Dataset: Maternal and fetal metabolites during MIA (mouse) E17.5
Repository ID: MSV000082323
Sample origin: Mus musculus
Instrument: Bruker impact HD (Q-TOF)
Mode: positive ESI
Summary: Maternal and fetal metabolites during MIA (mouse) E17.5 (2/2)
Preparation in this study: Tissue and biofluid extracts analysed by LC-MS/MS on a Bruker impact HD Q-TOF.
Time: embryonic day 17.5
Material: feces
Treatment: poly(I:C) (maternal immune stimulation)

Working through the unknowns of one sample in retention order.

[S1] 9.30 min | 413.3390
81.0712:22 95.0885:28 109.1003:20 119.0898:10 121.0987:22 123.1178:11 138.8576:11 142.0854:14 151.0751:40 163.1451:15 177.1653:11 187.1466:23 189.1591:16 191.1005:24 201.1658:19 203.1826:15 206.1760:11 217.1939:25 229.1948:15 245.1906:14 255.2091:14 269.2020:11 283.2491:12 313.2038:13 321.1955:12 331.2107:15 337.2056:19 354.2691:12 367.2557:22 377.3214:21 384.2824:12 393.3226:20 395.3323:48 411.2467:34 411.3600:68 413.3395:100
Tentative composition C28H45O2+.

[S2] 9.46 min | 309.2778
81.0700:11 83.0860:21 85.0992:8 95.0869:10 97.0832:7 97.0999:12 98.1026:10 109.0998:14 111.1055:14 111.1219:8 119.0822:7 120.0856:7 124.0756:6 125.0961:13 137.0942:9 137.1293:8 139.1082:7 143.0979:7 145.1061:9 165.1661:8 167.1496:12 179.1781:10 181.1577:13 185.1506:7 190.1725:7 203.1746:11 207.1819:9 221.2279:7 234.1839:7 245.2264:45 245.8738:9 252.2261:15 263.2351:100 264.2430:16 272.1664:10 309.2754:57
Probably FA 18:2 ethyl ester, C20H36O2, as [M+H]+.
Annotated peaks: m/z 81.0700 C6H9+ | m/z 83.0860 C6H11+ | m/z 97.0999 C7H13+ | m/z 109.0998 C8H13+ | m/z 125.0961 C8H13O+ | m/z 179.1781 C13H23+ | m/z 181.1577 C12H21O+ | m/z 245.2264 C18H29+ (C2H8O2 lost) | m/z 263.2351 C18H31O+ (C2H6O lost) | m/z 309.2754 C20H37O2+ (precursor)

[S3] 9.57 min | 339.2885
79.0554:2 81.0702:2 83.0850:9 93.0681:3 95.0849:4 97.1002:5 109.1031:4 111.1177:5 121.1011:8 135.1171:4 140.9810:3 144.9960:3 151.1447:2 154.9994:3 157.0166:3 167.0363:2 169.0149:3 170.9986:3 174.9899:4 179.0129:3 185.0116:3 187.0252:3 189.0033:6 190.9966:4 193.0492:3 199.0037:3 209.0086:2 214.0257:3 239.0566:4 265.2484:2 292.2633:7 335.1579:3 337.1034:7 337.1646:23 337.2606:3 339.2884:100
Tentative composition C21H39O3+.

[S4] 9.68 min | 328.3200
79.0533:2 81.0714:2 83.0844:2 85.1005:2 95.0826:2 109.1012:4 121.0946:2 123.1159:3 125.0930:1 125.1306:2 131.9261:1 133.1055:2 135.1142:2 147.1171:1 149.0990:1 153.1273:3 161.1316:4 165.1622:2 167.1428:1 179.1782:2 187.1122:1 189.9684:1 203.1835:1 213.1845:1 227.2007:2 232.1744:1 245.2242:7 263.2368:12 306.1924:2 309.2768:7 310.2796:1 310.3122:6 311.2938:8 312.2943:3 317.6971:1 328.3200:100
Composition C20H42NO2+; not identified further.

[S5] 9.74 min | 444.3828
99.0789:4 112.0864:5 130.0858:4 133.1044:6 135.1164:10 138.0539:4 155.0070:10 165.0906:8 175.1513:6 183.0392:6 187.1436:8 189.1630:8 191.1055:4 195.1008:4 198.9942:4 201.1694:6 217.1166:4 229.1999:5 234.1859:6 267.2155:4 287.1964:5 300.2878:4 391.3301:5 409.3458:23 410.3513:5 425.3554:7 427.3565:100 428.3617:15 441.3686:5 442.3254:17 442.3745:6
Tentative composition C29H50NO2+.
Annotated peaks: m/z 99.0789 C6H11O+ | m/z 135.1164 C10H15+ | m/z 165.0906 C10H13O2+ | m/z 189.1630 C14H21+ | m/z 191.1055 C12H15O2+ | m/z 300.2878 C18H38NO2+ | m/z 409.3458 C29H45O+ (H2O + NH3 lost) | m/z 427.3565 C29H47O2+ (NH3 lost)

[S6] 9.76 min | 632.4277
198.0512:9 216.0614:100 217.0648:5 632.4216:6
Formula candidates: C32H62N3O7S+ 0.10.

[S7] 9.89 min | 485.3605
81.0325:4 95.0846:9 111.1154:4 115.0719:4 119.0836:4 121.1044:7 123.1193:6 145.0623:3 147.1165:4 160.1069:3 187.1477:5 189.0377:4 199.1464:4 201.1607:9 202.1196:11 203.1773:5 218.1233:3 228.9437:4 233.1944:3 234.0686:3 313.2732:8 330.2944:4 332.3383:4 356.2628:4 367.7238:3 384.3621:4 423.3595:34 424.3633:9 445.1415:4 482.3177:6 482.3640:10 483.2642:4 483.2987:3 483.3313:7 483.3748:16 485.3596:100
Tentative composition C31H49O4+.

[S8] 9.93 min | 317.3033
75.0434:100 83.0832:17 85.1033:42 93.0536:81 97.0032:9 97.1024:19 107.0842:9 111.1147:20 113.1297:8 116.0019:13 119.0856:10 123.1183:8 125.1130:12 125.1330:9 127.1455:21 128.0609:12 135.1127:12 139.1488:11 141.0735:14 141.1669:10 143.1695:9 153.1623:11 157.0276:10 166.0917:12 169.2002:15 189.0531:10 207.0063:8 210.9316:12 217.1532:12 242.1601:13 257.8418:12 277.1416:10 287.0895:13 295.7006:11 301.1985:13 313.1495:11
C19H41O3+; most likely C19H40O3 as [M+H]+. No structure assigned.

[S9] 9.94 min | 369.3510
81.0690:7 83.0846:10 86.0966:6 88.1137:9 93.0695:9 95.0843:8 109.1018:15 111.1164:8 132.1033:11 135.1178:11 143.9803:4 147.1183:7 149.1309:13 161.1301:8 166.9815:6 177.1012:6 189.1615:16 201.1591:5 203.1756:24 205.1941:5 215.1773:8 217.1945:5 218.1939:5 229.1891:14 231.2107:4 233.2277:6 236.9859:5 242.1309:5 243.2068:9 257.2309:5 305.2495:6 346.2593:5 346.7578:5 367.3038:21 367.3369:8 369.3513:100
Fragments with one fitting formula: 149.1309 C11H17+, 111.1164 C8H15+, 95.0843 C7H11+, 93.0695 C7H9+, 86.0966 C5H12N+, 83.0846 C6H11+, 81.0690 C6H9+.

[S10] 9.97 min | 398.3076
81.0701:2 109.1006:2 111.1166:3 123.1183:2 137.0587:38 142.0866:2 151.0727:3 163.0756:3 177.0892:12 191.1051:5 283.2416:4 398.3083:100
Fragments with one fitting formula: 111.1166 C8H15+, 81.0701 C6H9+. Formula candidates: C23H44NO2S+ 0.15.

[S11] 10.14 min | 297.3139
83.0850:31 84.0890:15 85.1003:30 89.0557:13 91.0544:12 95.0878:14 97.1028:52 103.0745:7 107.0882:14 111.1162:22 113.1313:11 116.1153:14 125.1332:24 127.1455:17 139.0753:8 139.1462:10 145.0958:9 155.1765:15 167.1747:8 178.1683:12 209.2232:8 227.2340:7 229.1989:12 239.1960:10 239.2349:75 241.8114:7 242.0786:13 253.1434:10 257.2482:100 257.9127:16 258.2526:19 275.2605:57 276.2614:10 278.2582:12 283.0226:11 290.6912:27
Tentative composition C20H41O+. Some main peaks are unassigned, so the spectrum may be mixed.

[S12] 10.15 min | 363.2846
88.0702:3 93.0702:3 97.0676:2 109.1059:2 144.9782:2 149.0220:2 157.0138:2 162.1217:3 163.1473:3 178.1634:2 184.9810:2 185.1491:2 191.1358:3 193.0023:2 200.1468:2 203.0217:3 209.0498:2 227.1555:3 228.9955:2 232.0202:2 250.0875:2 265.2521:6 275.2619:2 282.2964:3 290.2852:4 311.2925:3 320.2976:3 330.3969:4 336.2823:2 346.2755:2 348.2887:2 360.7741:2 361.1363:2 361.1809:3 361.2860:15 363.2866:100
Fragments with one fitting formula: 163.1473 C12H19+, 162.1217 C6H16N3O2+, 93.0702 C7H9+.

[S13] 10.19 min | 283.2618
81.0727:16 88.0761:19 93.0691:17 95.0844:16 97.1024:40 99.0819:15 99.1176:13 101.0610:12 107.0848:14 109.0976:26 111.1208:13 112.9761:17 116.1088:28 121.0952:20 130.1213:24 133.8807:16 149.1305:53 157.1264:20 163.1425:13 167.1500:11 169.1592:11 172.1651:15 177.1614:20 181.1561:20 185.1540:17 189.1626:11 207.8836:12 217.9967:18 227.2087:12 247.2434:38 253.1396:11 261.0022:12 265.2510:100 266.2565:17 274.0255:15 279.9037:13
Composition C18H35O2+; not identified further.

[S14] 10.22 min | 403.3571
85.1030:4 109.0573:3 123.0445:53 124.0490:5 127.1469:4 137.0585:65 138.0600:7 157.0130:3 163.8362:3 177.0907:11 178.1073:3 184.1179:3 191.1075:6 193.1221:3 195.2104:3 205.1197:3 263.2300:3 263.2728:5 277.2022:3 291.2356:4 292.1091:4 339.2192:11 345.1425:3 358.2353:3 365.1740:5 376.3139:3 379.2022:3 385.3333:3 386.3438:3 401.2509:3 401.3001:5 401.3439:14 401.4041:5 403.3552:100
Tentative composition C27H47O2+.

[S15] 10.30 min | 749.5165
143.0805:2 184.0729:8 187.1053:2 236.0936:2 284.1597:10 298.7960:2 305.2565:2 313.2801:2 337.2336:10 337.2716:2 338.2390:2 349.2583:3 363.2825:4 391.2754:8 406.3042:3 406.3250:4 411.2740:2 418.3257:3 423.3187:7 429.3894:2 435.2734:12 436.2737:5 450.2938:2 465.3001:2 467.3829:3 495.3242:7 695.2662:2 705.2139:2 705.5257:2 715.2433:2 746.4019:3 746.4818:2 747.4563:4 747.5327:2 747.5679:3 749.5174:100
Neutral losses: CO2 to 705.5257. Fragments with one fitting formula: 143.0805 C6H11N2O2+.

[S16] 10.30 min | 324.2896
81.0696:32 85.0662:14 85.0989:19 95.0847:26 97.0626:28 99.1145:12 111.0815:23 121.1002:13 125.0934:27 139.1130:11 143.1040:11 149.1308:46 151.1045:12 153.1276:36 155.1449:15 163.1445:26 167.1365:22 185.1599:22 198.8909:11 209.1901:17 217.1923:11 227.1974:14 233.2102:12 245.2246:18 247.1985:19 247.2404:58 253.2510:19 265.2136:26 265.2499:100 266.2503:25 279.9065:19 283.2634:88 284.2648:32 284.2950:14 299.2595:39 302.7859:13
Tentative composition C20H38NO2+.
Annotated peaks: m/z 81.0696 C6H9+ | m/z 95.0847 C7H11+ | m/z 121.1002 C9H13+ | m/z 149.1308 C11H17+ | m/z 153.1276 C10H17O+ | m/z 209.1901 C14H25O+ | m/z 245.2246 C18H29+ (C2H9NO2 lost) | m/z 247.2404 C18H31+ (C2H7NO2 lost) | m/z 253.2510 C17H33O+ (C3H5NO lost) | m/z 265.2136 C17H29O2+ (C3H9N lost) | m/z 265.2499 C18H33O+ (C2H5NO lost) | m/z 283.2634 C18H35O2+ (C2H3N lost)
